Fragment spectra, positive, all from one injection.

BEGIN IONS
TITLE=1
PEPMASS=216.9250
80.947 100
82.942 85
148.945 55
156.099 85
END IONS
Reads as inorganic or metal-containing ion. Observed at 590 s.

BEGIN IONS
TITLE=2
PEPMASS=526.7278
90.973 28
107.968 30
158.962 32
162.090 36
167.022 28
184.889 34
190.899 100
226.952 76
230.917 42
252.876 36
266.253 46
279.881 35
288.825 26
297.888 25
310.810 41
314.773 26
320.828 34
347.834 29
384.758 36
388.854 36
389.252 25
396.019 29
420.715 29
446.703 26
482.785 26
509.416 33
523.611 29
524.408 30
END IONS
Reads as inorganic or metal-containing ion. Observed at 578 s.

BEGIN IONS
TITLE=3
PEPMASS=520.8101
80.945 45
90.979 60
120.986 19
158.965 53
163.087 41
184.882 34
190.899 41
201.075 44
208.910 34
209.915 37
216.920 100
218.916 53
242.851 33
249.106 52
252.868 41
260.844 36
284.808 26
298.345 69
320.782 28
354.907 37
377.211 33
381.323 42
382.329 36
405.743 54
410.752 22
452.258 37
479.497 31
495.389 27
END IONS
Reads as inorganic or metal-containing ion. Observed at 583 s.

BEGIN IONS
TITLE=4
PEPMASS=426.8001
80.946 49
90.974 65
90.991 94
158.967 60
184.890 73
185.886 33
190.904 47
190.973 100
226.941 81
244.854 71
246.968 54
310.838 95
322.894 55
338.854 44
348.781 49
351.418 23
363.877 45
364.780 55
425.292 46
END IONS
Reads as inorganic or metal-containing ion. Observed at 592 s.

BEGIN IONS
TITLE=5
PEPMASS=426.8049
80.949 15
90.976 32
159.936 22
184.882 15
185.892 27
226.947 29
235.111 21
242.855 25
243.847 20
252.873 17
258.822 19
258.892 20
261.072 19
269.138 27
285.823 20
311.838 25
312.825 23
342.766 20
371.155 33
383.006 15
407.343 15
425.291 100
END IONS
Reads as inorganic or metal-containing ion. Observed at 577 s.

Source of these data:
Organism or sample type: Homo sapiens
Instrument: maXis
Run details: material: skin swab; clinical group: healthy; extract: ethanol-water (1:1); method: C18 reverse phase, ESI positive, maXis
Project: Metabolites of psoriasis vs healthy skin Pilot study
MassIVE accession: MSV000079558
